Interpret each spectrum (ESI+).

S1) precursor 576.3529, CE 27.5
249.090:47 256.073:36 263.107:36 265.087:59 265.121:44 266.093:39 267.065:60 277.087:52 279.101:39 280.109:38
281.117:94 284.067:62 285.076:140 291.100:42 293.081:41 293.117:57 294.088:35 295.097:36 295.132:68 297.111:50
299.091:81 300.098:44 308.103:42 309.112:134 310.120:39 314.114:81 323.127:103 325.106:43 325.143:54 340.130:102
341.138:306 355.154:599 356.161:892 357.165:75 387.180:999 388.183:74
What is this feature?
Ion C32H50NO8+, likely [M+NH4]+ of C32H46O8; structure open.

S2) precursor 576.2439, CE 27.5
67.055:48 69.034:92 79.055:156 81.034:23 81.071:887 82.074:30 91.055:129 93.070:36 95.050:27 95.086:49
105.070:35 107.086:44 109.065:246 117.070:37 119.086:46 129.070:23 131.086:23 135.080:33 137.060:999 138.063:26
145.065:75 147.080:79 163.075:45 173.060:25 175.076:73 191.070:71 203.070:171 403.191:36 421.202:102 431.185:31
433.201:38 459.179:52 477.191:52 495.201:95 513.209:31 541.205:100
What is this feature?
Tentative composition C29H38NO11+.
Peak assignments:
  m/z 67.055 C5H7+
  m/z 69.034 C4H5O+
  m/z 79.055 C6H7+
  m/z 81.071 C6H9+
  m/z 91.055 C7H7+
  m/z 95.086 C7H11+
  m/z 107.086 C8H11+
  m/z 109.065 C7H9O+
  m/z 119.086 C9H11+
  m/z 137.060 C8H9O2+
  m/z 145.065 C10H9O+
  m/z 147.080 C10H11O+
  m/z 163.075 C10H11O2+
  m/z 175.076 C11H11O2+
  m/z 191.070 C11H11O3+
  m/z 203.070 C12H11O3+
  m/z 421.202 C26H29O5+ (C3H9NO6 lost)
  m/z 477.191 C28H29O7+ (CH9NO4 lost)
  m/z 495.201 C28H31O8+ (CH7NO3 lost)

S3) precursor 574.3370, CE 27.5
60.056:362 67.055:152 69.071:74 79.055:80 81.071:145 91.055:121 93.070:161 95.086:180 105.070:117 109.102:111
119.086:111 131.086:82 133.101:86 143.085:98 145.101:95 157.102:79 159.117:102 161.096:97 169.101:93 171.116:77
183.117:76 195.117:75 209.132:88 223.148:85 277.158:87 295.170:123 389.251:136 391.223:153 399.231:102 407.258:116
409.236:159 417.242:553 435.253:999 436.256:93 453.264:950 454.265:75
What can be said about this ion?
Tentative composition C32H48NO8+.
Peak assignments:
  m/z 67.055 C5H7+
  m/z 69.071 C5H9+
  m/z 79.055 C6H7+
  m/z 81.071 C6H9+
  m/z 91.055 C7H7+
  m/z 93.070 C7H9+
  m/z 95.086 C7H11+
  m/z 105.070 C8H9+
  m/z 109.102 C8H13+
  m/z 119.086 C9H11+
  m/z 131.086 C10H11+
  m/z 133.101 C10H13+
  m/z 143.085 C11H11+
  m/z 145.101 C11H13+
  m/z 157.102 C12H13+
  m/z 159.117 C12H15+
  m/z 161.096 C11H13O+
  m/z 169.101 C13H13+
  m/z 171.116 C13H15+
  m/z 183.117 C14H15+
  m/z 195.117 C15H15+
  m/z 209.132 C16H17+
  m/z 223.148 C17H19+
  m/z 295.170 C20H23O2+
  m/z 407.258 C27H35O3+ (C5H13NO5 lost)
  m/z 453.264 C28H37O5+ (C4H11NO3 lost)

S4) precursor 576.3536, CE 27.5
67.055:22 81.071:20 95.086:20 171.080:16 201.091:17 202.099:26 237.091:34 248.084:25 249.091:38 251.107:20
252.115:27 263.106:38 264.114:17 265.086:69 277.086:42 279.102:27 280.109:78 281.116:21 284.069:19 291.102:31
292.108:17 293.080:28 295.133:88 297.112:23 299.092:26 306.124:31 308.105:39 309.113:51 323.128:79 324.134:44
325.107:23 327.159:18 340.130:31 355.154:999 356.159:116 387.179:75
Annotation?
Ion C32H50NO8+, likely [M+NH4]+ of C32H46O8; structure open. Much of the strong signal is not assigned to this ion.

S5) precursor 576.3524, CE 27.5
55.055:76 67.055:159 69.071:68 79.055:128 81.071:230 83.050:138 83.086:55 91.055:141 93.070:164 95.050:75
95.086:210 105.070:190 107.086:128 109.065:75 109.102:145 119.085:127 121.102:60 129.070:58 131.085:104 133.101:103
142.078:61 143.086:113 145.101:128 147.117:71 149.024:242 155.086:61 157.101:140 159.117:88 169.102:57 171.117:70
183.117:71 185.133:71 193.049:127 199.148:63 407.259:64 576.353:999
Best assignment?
Tentative composition C32H50NO8+.
Peak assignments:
  m/z 55.055 C4H7+
  m/z 67.055 C5H7+
  m/z 69.071 C5H9+
  m/z 79.055 C6H7+
  m/z 81.071 C6H9+
  m/z 83.050 C5H7O+
  m/z 83.086 C6H11+
  m/z 91.055 C7H7+
  m/z 93.070 C7H9+
  m/z 95.050 C6H7O+
  m/z 95.086 C7H11+
  m/z 105.070 C8H9+
  m/z 107.086 C8H11+
  m/z 109.065 C7H9O+
  m/z 109.102 C8H13+
  m/z 119.085 C9H11+
  m/z 121.102 C9H13+
  m/z 129.070 C10H9+
  m/z 131.085 C10H11+
  m/z 133.101 C10H13+
  m/z 142.078 C11H10+•
  m/z 143.086 C11H11+
  m/z 145.101 C11H13+
  m/z 147.117 C11H15+
  m/z 149.024 C8H5O3+
  m/z 155.086 C12H11+
  m/z 157.101 C12H13+
  m/z 159.117 C12H15+
  m/z 169.102 C13H13+
  m/z 171.117 C13H15+
  m/z 183.117 C14H15+
  m/z 185.133 C14H17+
  m/z 193.049 C10H9O4+
  m/z 199.148 C15H19+
  m/z 576.353 C32H50NO8+ (precursor)

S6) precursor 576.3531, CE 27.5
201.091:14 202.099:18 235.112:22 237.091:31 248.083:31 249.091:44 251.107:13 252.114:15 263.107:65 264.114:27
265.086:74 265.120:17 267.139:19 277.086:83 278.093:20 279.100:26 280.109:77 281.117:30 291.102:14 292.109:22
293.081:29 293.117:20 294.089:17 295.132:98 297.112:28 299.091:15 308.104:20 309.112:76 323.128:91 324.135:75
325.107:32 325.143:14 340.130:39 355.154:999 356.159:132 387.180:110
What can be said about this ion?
Ion C32H50NO8+, likely [M+NH4]+ of C32H46O8; structure open. Much of the strong signal is not assigned to this ion.

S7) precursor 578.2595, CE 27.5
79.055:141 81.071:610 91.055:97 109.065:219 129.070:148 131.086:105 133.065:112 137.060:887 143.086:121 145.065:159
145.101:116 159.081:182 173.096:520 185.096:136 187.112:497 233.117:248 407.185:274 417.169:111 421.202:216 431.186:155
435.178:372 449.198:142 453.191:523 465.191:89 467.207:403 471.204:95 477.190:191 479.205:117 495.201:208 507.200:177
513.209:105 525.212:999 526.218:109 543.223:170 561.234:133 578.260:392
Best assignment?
Tentative composition C29H40NO11+.
Peak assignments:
  m/z 79.055 C6H7+
  m/z 81.071 C6H9+
  m/z 91.055 C7H7+
  m/z 109.065 C7H9O+
  m/z 129.070 C10H9+
  m/z 131.086 C10H11+
  m/z 133.065 C9H9O+
  m/z 137.060 C8H9O2+
  m/z 143.086 C11H11+
  m/z 145.065 C10H9O+
  m/z 145.101 C11H13+
  m/z 159.081 C11H11O+
  m/z 173.096 C12H13O+
  m/z 185.096 C13H13O+
  m/z 187.112 C13H15O+
  m/z 233.117 C14H17O3+
  m/z 421.202 C26H29O5+ (C3H11NO6 lost)
  m/z 431.186 C27H27O5+ (C2H13NO6 lost)
  m/z 449.198 C27H29O6+ (C2H11NO5 lost)
  m/z 453.191 C26H29O7+ (C3H11NO4 lost)
  m/z 465.191 C27H29O7+ (C2H11NO4 lost)
  m/z 467.207 C27H31O7+ (C2H9NO4 lost)
  m/z 477.190 C28H29O7+ (CH11NO4 lost)
  m/z 495.201 C28H31O8+ (CH9NO3 lost)
  m/z 525.212 C29H33O9+ (2 H2O + NH3 lost)
  m/z 543.223 C29H35O10+ (H2O + NH3 lost)
  m/z 561.234 C29H37O11+ (NH3 lost)
  m/z 578.260 C29H40NO11+ (precursor)

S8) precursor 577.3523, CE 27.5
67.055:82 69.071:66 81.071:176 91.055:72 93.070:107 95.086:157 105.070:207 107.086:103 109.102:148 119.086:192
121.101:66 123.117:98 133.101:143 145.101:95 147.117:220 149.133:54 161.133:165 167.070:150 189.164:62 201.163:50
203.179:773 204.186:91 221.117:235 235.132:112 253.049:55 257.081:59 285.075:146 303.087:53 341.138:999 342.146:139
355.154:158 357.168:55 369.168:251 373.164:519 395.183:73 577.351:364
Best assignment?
Tentative composition C36H49O6+.
Peak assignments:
  m/z 67.055 C5H7+
  m/z 69.071 C5H9+
  m/z 81.071 C6H9+
  m/z 91.055 C7H7+
  m/z 93.070 C7H9+
  m/z 95.086 C7H11+
  m/z 105.070 C8H9+
  m/z 107.086 C8H11+
  m/z 109.102 C8H13+
  m/z 119.086 C9H11+
  m/z 121.101 C9H13+
  m/z 123.117 C9H15+
  m/z 133.101 C10H13+
  m/z 145.101 C11H13+
  m/z 147.117 C11H15+
  m/z 149.133 C11H17+
  m/z 161.133 C12H17+
  m/z 167.070 C9H11O3+
  m/z 189.164 C14H21+
  m/z 203.179 C15H23+
  m/z 221.117 C13H17O3+
  m/z 253.049 C15H9O4+
  m/z 257.081 C15H13O4+
  m/z 285.075 C16H13O5+
  m/z 303.087 C16H15O6+
  m/z 341.138 C20H21O5+
  m/z 355.154 C21H23O5+
  m/z 373.164 C21H25O6+
  m/z 577.351 C36H49O6+ (precursor)

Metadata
Organism listed for the study: Schisandra chinensis
MS platform: Q Exactive
Project: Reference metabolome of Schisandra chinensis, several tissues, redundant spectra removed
